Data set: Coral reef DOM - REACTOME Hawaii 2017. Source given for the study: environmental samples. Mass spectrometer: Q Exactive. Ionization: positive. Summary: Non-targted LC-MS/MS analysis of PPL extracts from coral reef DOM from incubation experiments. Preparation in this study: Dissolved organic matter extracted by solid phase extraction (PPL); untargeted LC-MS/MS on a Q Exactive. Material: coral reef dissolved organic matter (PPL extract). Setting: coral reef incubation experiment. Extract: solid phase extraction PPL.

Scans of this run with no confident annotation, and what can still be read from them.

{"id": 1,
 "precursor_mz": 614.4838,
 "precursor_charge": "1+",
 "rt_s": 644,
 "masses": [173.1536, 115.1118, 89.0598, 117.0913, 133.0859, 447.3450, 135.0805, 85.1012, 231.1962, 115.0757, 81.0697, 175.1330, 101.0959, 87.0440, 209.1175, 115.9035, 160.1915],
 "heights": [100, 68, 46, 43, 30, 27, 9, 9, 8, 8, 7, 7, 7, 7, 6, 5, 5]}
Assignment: Fragments with one fitting formula: 173.1536 C10H21O2+, 135.0805 C9H11O+, 133.0859 C6H13O3+, 117.0913 C6H13O2+, 115.1118 C7H15O+, 115.0757 C6H11O2+, 101.0959 C6H13O+, 89.0598 C4H9O2+, 87.0440 C4H7O2+, 85.1012 C6H13+, 81.0697 C6H9+. Possible markers: 133.0859 (polyethylene glycol unit), 89.0598 (polyethylene glycol unit). Formula: undetermined. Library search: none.

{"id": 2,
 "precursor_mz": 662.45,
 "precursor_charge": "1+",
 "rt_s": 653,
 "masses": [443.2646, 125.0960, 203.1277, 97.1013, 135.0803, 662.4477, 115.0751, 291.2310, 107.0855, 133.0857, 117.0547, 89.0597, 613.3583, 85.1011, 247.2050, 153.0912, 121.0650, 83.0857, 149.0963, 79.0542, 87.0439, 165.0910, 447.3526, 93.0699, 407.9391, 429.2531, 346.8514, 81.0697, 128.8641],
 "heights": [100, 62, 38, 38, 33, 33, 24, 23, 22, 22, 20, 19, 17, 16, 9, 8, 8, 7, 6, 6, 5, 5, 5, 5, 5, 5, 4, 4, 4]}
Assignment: Fragments with one fitting formula: 165.0910 C10H13O2+, 153.0912 C9H13O2+, 149.0963 C10H13O+, 135.0803 C9H11O+, 133.0857 C6H13O3+, 125.0960 C8H13O+, 121.0650 C8H9O+, 117.0547 C5H9O3+, 115.0751 C6H11O2+, 107.0855 C8H11+, 97.1013 C7H13+, 89.0597 C4H9O2+, 87.0439 C4H7O2+, 85.1011 C6H13+, 83.0857 C6H11+, 79.0542 C6H7+. Possible markers: 133.0857 (polyethylene glycol unit), 89.0597 (polyethylene glycol unit). Formula: undetermined. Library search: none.

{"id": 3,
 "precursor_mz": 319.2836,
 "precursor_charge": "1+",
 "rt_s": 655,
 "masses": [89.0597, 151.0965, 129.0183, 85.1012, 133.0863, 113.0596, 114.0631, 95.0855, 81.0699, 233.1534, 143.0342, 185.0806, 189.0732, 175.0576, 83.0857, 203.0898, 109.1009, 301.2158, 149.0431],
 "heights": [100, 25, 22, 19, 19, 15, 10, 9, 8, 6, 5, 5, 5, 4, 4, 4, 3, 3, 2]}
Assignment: Fragments with one fitting formula: 151.0965 C6H15O4+, 133.0863 C6H13O3+, 113.0596 C6H9O2+, 95.0855 C7H11+, 89.0597 C4H9O2+, 85.1012 C6H13+, 81.0699 C6H9+. Possible markers: 133.0863 (polyethylene glycol unit), 89.0597 (polyethylene glycol unit). Formula: undetermined. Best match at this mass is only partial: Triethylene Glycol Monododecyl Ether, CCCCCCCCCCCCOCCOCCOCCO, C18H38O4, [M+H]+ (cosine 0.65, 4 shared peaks).

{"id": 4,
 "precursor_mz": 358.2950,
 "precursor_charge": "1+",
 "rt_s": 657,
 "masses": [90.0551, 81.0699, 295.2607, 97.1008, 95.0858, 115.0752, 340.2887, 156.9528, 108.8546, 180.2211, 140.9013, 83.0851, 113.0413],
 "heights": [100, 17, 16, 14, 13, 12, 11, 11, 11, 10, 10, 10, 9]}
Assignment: Fragments with one fitting formula: 115.0752 C6H11O2+, 97.1008 C7H13+, 95.0858 C7H11+, 90.0551 C3H8NO2+, 83.0851 C6H11+, 81.0699 C6H9+. Formula: undetermined. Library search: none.

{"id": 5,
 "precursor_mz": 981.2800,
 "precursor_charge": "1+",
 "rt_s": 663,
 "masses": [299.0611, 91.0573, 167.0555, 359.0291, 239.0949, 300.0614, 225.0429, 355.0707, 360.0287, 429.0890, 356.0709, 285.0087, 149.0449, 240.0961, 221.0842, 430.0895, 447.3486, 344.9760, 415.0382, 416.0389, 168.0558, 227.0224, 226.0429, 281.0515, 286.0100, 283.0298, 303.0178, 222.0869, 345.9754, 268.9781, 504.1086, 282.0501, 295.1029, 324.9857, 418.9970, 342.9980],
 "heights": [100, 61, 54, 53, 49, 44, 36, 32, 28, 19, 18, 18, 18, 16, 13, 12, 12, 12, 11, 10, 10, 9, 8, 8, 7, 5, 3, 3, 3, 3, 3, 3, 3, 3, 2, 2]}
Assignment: Likely siloxane background ion. Estimated probability 0.95.

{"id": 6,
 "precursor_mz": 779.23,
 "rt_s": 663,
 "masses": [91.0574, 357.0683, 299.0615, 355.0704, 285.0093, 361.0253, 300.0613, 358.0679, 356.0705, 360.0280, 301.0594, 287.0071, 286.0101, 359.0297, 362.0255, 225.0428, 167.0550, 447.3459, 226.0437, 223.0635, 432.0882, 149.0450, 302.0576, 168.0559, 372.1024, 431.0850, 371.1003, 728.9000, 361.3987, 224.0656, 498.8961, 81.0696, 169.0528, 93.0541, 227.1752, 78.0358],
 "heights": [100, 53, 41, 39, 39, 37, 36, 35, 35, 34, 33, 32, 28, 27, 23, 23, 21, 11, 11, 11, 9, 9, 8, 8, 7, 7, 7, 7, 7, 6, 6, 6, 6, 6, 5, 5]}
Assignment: Fragments with one fitting formula: 93.0541 C3H9O3+, 81.0696 C6H9+. Formula: undetermined. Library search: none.

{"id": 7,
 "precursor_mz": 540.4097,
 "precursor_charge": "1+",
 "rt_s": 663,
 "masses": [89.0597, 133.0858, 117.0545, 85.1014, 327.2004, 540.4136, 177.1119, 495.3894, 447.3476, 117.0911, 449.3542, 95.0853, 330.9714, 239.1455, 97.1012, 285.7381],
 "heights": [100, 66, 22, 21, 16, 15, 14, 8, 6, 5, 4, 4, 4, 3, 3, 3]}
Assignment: Fragments with one fitting formula: 133.0858 C6H13O3+, 117.0911 C6H13O2+, 117.0545 C5H9O3+, 89.0597 C4H9O2+, 85.1014 C6H13+. Possible markers: 133.0858 (polyethylene glycol unit), 89.0597 (polyethylene glycol unit). Formula: undetermined. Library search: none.

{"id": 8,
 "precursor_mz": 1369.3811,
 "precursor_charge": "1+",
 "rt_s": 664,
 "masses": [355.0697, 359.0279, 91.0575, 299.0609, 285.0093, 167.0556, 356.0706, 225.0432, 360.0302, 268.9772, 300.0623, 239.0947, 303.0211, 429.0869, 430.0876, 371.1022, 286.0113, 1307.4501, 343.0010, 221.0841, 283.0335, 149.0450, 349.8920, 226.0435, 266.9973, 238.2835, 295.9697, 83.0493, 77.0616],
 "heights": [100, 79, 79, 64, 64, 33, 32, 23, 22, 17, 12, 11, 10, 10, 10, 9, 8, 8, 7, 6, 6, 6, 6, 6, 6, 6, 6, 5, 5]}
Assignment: Likely siloxane background ion. Estimated probability 0.95.

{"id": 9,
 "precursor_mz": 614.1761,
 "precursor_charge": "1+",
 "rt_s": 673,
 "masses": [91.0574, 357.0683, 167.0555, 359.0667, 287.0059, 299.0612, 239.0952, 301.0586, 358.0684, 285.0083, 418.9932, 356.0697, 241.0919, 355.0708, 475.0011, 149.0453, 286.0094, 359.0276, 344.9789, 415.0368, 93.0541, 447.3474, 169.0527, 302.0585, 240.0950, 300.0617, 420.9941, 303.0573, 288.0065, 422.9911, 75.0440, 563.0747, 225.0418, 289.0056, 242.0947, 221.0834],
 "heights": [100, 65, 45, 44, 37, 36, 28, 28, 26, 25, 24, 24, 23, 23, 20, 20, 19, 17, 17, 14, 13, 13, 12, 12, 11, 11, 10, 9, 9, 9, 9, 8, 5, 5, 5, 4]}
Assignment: Fragments with one fitting formula: 149.0453 C6H5N4O+, 93.0541 C3H9O3+, 75.0440 C3H7O2+. Formula: undetermined. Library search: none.

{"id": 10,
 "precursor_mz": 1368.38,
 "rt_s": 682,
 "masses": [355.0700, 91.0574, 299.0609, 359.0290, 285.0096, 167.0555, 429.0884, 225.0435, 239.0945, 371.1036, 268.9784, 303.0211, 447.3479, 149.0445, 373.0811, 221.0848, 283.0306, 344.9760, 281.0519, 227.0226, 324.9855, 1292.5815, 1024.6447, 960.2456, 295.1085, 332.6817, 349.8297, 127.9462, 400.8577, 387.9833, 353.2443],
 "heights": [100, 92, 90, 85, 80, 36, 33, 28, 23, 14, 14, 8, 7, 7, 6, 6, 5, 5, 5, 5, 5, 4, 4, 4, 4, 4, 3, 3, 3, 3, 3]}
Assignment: Likely siloxane background ion. Estimated probability 0.95.

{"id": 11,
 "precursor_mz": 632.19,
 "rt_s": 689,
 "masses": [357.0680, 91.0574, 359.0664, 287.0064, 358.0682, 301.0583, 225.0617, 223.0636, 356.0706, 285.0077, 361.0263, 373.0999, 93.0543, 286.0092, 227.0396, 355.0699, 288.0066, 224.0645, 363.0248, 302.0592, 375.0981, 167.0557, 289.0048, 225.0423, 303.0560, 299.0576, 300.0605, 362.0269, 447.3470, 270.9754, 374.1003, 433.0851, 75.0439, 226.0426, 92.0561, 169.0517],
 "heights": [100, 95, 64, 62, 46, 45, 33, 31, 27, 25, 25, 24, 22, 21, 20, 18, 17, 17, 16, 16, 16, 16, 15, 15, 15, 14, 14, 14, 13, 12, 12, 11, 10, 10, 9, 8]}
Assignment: Fragments with one fitting formula: 93.0543 C3H9O3+, 75.0439 C3H7O2+. Formula: undetermined. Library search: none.

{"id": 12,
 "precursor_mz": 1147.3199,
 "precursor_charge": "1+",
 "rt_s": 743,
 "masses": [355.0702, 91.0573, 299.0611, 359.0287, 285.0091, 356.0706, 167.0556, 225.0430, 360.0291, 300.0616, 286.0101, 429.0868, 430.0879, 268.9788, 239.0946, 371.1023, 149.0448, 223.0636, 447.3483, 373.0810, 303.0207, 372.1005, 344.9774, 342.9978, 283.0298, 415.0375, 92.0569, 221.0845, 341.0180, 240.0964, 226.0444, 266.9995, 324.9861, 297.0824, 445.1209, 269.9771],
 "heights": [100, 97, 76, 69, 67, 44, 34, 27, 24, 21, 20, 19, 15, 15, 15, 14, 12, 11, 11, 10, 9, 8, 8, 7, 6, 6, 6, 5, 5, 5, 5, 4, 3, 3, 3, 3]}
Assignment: Likely siloxane background ion. Estimated probability 0.95.

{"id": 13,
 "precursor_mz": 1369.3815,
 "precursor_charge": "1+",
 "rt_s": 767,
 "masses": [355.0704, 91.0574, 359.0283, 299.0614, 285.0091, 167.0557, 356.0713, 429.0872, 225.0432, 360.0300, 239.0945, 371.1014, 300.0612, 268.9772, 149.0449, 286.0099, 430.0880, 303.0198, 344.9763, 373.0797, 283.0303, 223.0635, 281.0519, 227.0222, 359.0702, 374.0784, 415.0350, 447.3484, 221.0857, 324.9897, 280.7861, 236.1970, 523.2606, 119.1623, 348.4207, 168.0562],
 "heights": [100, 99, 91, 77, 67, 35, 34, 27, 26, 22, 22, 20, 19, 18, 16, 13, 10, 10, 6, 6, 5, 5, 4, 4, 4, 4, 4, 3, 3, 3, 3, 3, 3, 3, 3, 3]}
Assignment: Likely siloxane background ion. Estimated probability 0.95.

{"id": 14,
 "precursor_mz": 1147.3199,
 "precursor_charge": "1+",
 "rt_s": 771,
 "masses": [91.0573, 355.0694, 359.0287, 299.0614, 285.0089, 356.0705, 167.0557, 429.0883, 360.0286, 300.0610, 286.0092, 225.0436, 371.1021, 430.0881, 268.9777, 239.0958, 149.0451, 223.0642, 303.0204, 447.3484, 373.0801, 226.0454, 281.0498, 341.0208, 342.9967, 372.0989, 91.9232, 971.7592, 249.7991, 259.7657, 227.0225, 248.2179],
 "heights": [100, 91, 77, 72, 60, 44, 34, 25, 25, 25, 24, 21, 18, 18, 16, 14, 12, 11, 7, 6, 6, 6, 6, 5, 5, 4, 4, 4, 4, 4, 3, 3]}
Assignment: Likely siloxane background ion. Estimated probability 0.95.

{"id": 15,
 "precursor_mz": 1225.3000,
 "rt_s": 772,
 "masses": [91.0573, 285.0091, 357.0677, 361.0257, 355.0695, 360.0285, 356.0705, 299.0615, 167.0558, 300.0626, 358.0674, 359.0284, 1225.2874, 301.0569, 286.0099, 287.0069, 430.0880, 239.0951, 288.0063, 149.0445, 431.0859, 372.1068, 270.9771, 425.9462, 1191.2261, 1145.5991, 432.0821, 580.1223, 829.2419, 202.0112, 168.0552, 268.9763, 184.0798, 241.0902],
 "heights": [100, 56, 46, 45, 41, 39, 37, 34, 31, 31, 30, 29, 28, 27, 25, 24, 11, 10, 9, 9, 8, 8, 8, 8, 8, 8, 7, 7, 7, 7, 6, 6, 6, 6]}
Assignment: Fragments with one fitting formula: 168.0552 C10H6N3+, 149.0445 C5H9O5+. Formula: undetermined. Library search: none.
